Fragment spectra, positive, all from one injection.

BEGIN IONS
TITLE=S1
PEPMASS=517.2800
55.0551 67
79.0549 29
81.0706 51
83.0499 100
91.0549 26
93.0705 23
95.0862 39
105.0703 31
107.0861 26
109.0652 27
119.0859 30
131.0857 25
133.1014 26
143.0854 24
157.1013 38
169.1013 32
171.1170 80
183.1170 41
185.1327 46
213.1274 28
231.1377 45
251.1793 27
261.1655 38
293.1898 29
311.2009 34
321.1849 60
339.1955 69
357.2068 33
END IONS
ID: Peaks explained: 339.1955 C22H27O3+, 321.1849 C22H25O2+, 171.1170 C13H15+, 83.0499 C5H7O+, 81.0706 C6H9+, 55.0551 C4H7+. Likely formula C29H40O8 ([M+H]+, ion C29H41O8+). Collision energy 27.5.

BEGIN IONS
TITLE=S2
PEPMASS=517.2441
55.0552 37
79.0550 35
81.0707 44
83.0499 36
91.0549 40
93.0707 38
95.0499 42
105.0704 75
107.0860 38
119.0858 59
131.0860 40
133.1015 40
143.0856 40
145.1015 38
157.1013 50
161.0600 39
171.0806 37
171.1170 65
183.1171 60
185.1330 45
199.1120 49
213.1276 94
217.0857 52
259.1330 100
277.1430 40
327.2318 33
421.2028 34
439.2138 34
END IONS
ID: Fragments with one fitting formula: 171.1170 C13H15+, 157.1013 C12H13+, 143.0856 C11H11+, 133.1015 C10H13+, 131.0860 C10H11+, 119.0858 C9H11+, 105.0704 C8H9+, 95.0499 C6H7O+. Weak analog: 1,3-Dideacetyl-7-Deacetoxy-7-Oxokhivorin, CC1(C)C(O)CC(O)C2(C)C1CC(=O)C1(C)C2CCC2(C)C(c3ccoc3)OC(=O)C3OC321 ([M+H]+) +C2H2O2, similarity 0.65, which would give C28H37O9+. Collision energy 27.5.

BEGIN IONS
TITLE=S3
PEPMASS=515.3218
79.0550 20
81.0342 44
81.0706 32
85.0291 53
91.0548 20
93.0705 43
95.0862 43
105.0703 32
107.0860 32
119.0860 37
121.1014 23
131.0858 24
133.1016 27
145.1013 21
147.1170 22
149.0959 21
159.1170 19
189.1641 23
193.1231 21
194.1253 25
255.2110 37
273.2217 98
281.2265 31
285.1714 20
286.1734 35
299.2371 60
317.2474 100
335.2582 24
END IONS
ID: Precursor loses C6H12O6 to 335.2582. Main product ions: 317.2474 C21H33O2+, 273.2217 C19H29O+. Ion formula probably C27H47O9+. Collision energy 27.5.

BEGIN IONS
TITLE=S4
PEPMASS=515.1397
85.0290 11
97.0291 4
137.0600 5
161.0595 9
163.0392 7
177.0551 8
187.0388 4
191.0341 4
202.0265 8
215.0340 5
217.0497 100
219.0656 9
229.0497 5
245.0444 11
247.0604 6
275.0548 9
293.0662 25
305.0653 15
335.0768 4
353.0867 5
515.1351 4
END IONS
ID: Assigned ions: 293.0662 C14H13O7+, 275.0548 C14H11O6+, 245.0444 C13H9O5+, 219.0656 C12H11O4+, 217.0497 C12H9O4+, 85.0290 C4H5O2+. Likely formula C22H26O14 ([M+H]+, ion C22H27O14+). Collision energy 27.5.

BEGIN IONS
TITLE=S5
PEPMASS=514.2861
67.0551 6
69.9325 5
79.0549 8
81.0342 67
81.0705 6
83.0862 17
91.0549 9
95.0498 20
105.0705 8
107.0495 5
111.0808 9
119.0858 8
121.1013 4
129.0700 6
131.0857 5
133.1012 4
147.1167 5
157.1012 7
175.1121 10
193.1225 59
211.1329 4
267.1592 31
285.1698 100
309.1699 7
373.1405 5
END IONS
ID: Assigned ions: 267.1592 C15H23O4+, 193.1225 C12H17O2+, 95.0498 C6H7O+, 81.0342 C5H5O+. Likely formula C22H40O12 ([M+NH4]+, ion C22H44NO12+). Collision energy 27.5.

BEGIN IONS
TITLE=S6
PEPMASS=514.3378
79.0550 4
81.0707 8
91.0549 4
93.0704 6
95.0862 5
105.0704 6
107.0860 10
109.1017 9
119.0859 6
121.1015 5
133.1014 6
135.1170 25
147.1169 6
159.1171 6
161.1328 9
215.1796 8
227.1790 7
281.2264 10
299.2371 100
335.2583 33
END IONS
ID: Assigned ions: 335.2583 C21H35O3+, 281.2264 C21H29+, 135.1170 C10H15+. Likely formula C27H44O8 ([M+NH4]+, ion C27H48NO8+). Some main peaks are unassigned, so the spectrum may be mixed. Collision energy 27.5.

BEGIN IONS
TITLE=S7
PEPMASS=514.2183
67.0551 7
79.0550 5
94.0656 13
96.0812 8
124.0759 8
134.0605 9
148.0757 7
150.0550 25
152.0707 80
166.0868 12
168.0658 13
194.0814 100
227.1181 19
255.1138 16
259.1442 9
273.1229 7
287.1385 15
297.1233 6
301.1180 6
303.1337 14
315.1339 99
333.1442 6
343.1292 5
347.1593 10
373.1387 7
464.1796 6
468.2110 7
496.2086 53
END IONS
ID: Precursor loses H2O to 496.2086. Likely formula C26H31N3O8 ([M+H]+, ion C26H32N3O8+). Collision energy 27.5.

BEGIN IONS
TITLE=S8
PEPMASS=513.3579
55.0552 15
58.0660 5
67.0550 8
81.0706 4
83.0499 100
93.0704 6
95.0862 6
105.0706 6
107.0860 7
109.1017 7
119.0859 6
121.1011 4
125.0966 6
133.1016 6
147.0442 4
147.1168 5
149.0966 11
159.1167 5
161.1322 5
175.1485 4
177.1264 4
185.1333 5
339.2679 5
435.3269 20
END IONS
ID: Fragment formulas: 435.3269 C30H43O2+, 149.0966 C10H13O+, 109.1017 C8H13+, 83.0499 C5H7O+, 67.0550 C5H7+, 55.0552 C4H7+. Likely formula C32H48O5 ([M+H]+, ion C32H49O5+). Collision energy 27.5.

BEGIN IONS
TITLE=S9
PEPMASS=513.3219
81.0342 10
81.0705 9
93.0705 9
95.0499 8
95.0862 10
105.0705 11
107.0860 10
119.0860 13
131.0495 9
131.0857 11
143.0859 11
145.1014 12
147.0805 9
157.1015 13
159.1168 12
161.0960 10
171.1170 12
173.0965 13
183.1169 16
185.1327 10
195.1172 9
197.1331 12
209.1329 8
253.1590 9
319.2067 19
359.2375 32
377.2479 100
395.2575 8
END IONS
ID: Fragments with one fitting formula: 171.1170 C13H15+, 159.1168 C12H15+, 157.1015 C12H13+, 145.1014 C11H13+, 143.0859 C11H11+, 131.0857 C10H11+, 119.0860 C9H11+, 105.0705 C8H9+. Ranked ion formulas (unconfirmed): C31H45O6+ (93% of fragment height). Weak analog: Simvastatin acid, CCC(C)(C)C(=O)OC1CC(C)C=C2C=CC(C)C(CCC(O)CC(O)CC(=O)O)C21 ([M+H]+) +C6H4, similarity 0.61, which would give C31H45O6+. Collision energy 27.5.

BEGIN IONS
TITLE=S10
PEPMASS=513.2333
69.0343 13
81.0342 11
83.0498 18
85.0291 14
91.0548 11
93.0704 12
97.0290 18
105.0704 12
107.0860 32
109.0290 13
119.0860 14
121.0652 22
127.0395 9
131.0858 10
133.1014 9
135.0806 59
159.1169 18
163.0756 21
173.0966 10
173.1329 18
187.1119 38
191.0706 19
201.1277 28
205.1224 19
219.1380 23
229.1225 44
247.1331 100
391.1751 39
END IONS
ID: Main product ions: 391.1751 C21H27O7+, 247.1331 C15H19O3+, 229.1225 C15H17O2+, 187.1119 C13H15O+, 135.0806 C9H11O+, 107.0860 C8H11+. Likely formula C25H36O11 ([M+H]+, ion C25H37O11+). Collision energy 27.5.

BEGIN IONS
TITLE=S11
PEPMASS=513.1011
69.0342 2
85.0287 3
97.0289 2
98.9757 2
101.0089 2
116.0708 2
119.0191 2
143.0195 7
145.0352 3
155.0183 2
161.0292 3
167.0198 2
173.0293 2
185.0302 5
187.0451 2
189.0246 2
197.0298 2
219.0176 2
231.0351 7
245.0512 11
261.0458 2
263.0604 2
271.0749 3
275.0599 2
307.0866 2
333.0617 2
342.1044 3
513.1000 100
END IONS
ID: Fragments with one fitting formula: 116.0708 C5H10NO2+, 97.0289 C5H5O2+, 85.0287 C4H5O2+. Collision energy 27.5.

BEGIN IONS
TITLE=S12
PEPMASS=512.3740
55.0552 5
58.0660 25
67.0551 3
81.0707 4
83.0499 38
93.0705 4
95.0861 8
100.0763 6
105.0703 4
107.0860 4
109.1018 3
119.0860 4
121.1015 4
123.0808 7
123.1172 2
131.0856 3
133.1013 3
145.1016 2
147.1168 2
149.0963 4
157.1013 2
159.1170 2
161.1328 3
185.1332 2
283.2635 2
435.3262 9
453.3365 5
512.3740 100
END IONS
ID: Peaks explained: 435.3262 C30H43O2+, 123.0808 C8H11O+, 95.0861 C7H11+, 83.0499 C5H7O+. Ion formula probably C32H50NO4+. Collision energy 27.5.

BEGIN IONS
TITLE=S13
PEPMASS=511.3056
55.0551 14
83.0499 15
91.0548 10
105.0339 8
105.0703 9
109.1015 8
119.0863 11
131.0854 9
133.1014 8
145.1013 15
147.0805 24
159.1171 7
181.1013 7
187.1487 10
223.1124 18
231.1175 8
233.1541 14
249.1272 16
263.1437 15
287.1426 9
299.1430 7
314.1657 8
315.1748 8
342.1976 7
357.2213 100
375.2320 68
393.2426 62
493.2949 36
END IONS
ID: Main product ions: 493.2949 C31H41O5+, 393.2426 C26H33O3+, 375.2320 C26H31O2+, 147.0805 C10H11O+. Likely formula C31H42O6 ([M+H]+, ion C31H43O6+). Collision energy 27.5.

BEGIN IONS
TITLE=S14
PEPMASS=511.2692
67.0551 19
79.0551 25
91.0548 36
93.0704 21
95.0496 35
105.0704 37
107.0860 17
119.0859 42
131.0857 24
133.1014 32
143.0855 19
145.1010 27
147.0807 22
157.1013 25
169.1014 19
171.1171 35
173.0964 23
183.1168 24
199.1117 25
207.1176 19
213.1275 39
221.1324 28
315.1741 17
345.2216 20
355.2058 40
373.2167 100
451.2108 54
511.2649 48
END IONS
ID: Peaks explained: 373.2167 C26H29O2+, 119.0859 C9H11+. Ion formula probably C30H39O7+. Collision energy 27.5.

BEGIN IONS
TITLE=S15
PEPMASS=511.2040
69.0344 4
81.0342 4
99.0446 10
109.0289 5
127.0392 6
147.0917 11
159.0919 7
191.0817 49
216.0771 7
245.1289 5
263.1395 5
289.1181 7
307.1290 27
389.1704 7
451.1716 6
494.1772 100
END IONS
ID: Ranked ion formulas (unconfirmed): C22H31N4O10+ (97% of fragment height). If C22H31N4O10+: fragment formulas: 494.1772 C22H28N3O10+, 307.1290 C15H19N2O5+, 191.0817 C10H11N2O2+, 159.0919 C10H11N2+, 147.0917 C9H11N2+, 99.0446 C5H7O2+. Collision energy 27.5.

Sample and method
Species named by the depositors: Melia azedarach
Acquired on: Q Exactive
Project: Reference metabolome of Melia azedarach, several tissues, redundant spectra removed
